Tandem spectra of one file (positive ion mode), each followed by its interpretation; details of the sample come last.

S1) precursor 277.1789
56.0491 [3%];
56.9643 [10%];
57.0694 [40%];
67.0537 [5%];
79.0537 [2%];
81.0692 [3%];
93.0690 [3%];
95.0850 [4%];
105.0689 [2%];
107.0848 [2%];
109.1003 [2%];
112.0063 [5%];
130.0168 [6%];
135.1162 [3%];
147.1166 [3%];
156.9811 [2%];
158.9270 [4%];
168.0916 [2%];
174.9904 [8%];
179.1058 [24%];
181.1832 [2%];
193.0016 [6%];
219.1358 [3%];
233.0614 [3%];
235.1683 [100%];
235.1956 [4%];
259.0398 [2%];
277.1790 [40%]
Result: C17H25O3+; most likely C17H24O3 as [M+H]+. No structure assigned. tR 176 s.
Assigned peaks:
57.0694: C4H9+
67.0537: C5H7+
95.0850: C7H11+
179.1058: C11H15O2+ (loss of C6H10O)
235.1683: C15H23O2+ (loss of C2H2O)
277.1790: precursor
Possible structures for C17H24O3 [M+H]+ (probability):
(2,6-ditert-butyl-4-formylphenyl) acetate, CC(=O)Oc1c(C(C)(C)C)cc(C=O)cc1C(C)(C)C 0.28
(2,4-ditert-butyl-6-formylphenyl) acetate, CC(=O)Oc1c(C=O)cc(C(C)(C)C)cc1C(C)(C)C 0.05
(3,6-ditert-butyl-2-formylphenyl) acetate, CC(=O)Oc1c(C(C)(C)C)ccc(C(C)(C)C)c1C=O 0.03
CC(=O)OC=C1C=C(C(C)(C)C)C(=O)C(C(C)(C)C)=C1 0.03
none of these 0.61

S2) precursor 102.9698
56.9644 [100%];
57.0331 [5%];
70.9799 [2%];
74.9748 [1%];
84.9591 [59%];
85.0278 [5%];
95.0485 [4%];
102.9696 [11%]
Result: Likely calcium adduct ion: CaCH3O3+. tR 178 s.

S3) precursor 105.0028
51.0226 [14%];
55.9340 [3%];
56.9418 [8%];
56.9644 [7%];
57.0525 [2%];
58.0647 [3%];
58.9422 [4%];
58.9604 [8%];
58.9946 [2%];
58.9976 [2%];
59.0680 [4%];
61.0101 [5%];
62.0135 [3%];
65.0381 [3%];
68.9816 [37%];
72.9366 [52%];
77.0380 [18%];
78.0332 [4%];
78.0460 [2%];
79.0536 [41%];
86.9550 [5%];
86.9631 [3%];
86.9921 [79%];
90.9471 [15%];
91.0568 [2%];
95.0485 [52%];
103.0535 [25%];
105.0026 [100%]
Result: Losses from the precursor: H2O to 86.9921, 2 H2O to 68.9816, C2H6O to 58.9604. No formula scored well. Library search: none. tR 178 s.

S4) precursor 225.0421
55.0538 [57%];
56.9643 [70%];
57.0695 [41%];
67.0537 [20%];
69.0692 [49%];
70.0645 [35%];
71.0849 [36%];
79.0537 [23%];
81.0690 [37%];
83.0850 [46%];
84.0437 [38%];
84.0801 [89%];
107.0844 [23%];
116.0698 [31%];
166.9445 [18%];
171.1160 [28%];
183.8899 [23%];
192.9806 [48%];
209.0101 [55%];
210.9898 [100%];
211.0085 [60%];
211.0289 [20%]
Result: Small ions: 84.0437 C4H6NO+, 83.0850 C6H11+, 81.0690 C6H9+, 79.0537 C6H7+, 71.0849 C5H11+, 70.0645 C4H8N+, 69.0692 C5H9+, 67.0537 C5H7+, 57.0695 C4H9+, 55.0538 C4H7+. No formula scored well. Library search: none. tR 178 s.

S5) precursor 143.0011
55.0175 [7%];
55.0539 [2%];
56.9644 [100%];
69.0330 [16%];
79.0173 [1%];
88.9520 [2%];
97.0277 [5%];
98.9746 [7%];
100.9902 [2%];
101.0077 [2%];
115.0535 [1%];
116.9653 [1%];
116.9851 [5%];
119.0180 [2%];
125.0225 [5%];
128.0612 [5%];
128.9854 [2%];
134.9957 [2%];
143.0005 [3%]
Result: Likely calcium adduct ion: CaC4H7O3+. tR 182 s.

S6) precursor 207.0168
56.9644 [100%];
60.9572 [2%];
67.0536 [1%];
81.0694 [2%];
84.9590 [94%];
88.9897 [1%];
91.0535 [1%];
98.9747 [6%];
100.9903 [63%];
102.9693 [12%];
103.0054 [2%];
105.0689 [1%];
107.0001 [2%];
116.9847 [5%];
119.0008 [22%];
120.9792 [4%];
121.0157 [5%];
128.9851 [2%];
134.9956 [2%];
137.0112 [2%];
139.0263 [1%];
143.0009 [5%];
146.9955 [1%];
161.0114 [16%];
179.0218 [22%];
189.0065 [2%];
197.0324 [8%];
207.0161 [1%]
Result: Likely calcium adduct ion: CaC5H11O6+. tR 180 s.

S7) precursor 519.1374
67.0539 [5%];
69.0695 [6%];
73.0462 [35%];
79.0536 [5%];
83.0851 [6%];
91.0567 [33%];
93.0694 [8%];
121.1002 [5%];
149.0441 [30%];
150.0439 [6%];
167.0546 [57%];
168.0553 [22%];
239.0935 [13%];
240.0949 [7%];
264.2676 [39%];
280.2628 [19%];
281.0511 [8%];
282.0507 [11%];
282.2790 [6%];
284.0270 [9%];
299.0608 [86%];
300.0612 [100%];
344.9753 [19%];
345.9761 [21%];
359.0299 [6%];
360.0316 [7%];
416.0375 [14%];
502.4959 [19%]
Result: Likely siloxane background ion. A better scan would help confirm this. tR 177 s.

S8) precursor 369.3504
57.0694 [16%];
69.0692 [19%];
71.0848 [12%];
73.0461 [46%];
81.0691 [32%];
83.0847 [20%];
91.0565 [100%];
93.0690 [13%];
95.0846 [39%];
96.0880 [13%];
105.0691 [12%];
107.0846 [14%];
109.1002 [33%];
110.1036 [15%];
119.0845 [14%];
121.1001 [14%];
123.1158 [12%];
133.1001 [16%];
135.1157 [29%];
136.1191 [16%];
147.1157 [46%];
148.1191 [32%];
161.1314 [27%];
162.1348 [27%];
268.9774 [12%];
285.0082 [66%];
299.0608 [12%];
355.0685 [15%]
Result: The ion is C27H45+. Likely class: Steroids and steroid derivatives. A better scan would help confirm this. tR 180 s.
Assigned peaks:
57.0694: C4H9+
69.0692: C5H9+
71.0848: C5H11+
81.0691: C6H9+
83.0847: C6H11+
93.0690: C7H9+
95.0846: C7H11+
105.0691: C8H9+
107.0846: C8H11+
109.1002: C8H13+
119.0845: C9H11+
121.1001: C9H13+
123.1158: C9H15+
133.1001: C10H13+
135.1157: C10H15+
147.1157: C11H15+
161.1314: C12H17+
Possible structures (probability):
Cholestan-3-One, CC(C)CCCC(C)C1CCC2C3CCC4CC(=O)CCC4(C)C3CCC12C as [M+H-H2O]+ 0.16
5-beta-cholestan-3-beta,6-beta-diol, CC(C)CCCC(C)C1CCC2C3CC(O)C4CC(O)CCC4(C)C3CCC12C as [M+H-2H2O]+ 0.06
5beta-cholestane-3alpha,7alpha-diol, CC(C)CCCC(C)C1CCC2C3C(O)CC4CC(O)CCC4(C)C3CCC12C as [M+H-2H2O]+ 0.06
5alpha-Hydroxycholesterol, CC(C)CCCC(C)C1CCC2C3CCC4(O)CC(O)CCC4(C)C3CCC12C as [M+H-2H2O]+ 0.05
CC(C)CCCC(C)C1CCC2C3CCC4CC(O)CC(O)C4(C)C3CCC12C as [M+H-2H2O]+ 0.05
none of these 0.62

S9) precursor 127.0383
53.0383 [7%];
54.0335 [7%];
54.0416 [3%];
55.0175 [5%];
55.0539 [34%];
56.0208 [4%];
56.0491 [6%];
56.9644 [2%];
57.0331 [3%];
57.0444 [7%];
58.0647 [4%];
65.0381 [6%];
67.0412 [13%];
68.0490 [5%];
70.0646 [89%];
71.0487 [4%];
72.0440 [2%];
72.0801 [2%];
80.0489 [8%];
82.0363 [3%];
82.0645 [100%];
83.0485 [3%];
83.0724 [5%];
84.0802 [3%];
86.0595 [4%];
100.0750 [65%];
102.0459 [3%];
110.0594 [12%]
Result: Small ions: 65.0381 C5H5+, 57.0444 C2H5N2+, 55.0539 C4H7+, 55.0175 C3H3O+, 54.0335 C3H4N+, 53.0383 C4H5+. No formula scored well. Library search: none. tR 182 s.

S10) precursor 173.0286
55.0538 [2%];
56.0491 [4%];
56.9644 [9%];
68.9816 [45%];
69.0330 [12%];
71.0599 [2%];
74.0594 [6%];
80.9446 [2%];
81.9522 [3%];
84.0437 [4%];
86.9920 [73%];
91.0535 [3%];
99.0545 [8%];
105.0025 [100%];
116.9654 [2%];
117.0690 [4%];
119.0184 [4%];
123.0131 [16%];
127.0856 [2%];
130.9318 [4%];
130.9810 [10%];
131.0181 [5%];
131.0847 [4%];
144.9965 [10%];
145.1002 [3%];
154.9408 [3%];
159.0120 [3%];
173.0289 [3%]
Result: Likely magnesium adduct ion: MgC5H9O5+. tR 180 s.

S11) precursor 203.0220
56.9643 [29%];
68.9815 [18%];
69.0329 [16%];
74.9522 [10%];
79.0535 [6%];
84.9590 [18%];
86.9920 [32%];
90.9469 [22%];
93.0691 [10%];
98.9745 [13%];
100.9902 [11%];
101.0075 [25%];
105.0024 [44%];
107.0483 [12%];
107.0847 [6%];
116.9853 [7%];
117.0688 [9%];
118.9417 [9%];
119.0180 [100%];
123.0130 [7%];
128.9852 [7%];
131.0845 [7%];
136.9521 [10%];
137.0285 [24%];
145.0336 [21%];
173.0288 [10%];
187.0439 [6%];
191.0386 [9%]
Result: Likely calcium adduct ion: CaC6H11O5+. A better scan would help confirm this. tR 183 s.

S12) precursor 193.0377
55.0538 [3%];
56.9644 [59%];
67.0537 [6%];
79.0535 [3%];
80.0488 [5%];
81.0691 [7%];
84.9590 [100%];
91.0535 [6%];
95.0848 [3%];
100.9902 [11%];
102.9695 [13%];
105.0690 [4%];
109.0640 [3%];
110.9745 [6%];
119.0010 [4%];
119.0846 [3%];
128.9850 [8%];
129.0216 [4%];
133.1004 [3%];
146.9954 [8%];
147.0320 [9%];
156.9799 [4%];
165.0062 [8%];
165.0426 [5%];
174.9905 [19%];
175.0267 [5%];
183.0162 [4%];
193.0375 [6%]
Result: Likely calcium adduct ion: CaC5H13O5+. tR 178 s.

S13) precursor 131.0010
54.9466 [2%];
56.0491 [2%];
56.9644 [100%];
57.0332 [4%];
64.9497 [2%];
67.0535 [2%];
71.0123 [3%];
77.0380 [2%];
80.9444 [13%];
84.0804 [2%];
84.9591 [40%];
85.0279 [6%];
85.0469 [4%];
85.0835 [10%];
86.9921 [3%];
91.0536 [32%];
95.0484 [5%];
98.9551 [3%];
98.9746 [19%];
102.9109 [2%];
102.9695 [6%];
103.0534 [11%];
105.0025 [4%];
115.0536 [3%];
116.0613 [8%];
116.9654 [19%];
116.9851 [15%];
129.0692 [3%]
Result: Likely calcium adduct ion: CaC3H7O3+. tR 183 s.

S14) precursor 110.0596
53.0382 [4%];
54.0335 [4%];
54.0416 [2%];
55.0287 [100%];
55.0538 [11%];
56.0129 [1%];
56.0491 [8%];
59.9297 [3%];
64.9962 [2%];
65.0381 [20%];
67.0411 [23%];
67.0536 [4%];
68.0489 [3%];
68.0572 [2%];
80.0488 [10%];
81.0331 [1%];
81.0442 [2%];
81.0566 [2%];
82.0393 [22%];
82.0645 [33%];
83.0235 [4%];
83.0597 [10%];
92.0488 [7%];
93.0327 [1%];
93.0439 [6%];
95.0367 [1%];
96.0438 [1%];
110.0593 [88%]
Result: C6H8NO+; most likely C6H7NO as [M+H]+. No structure assigned. tR 176 s.

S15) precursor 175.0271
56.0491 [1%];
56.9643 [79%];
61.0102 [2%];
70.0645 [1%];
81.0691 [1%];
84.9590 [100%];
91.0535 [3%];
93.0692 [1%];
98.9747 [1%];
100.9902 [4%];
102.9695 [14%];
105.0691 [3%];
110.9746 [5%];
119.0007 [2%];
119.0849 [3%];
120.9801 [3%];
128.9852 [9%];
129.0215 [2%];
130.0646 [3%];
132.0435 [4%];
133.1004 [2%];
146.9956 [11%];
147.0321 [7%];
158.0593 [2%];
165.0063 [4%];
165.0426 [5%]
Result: Likely calcium adduct ion: CaC5H11O4+. tR 176 s.

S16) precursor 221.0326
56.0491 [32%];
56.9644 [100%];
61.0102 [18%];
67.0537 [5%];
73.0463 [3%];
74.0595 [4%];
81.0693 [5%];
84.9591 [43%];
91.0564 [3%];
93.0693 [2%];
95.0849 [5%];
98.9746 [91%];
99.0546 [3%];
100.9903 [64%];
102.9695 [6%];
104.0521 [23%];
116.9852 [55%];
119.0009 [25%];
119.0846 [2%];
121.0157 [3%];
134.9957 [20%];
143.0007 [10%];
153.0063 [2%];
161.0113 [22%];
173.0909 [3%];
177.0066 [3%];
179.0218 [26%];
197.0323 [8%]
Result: Likely calcium adduct ion: CaC6H13O6+. tR 182 s.

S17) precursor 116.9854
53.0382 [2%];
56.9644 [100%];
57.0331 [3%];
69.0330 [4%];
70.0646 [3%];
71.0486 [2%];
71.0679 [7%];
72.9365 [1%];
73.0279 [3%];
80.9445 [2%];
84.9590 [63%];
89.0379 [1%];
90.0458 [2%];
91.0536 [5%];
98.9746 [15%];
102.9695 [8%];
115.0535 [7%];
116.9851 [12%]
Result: Likely inorganic or metal-containing ion. tR 182 s.

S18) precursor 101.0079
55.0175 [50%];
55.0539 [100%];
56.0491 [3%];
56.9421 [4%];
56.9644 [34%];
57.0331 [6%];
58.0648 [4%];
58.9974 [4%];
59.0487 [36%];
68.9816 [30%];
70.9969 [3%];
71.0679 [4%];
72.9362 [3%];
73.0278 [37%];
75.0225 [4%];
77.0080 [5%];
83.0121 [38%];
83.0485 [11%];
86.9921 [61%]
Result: Losses from the precursor: CH4O to 68.9816. No formula scored well. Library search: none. tR 177 s.

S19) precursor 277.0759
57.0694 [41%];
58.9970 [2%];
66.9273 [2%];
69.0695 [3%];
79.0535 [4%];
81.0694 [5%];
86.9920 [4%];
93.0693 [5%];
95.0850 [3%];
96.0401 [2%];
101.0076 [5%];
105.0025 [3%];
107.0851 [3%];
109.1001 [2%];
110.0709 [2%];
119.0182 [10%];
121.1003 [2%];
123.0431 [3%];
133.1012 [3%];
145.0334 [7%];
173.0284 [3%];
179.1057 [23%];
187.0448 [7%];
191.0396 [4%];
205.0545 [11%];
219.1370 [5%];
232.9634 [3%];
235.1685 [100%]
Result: Small ions: 57.0694 C4H9+. No formula scored well. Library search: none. tR 182 s.

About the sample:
Source: Homo sapiens
Mass spectrometer: Orbitrap Fusion Lumos
Study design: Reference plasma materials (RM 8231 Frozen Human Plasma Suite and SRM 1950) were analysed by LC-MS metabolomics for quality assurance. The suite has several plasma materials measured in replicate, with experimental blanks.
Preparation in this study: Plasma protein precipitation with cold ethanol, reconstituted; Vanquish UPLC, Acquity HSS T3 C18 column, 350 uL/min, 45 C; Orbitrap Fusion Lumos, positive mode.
Extract: cold ethanol protein precipitation
Method: C18 HSS T3, positive mode
Material: plasma (NIST RM 8231 suite)
Group: suite 3 material C
Data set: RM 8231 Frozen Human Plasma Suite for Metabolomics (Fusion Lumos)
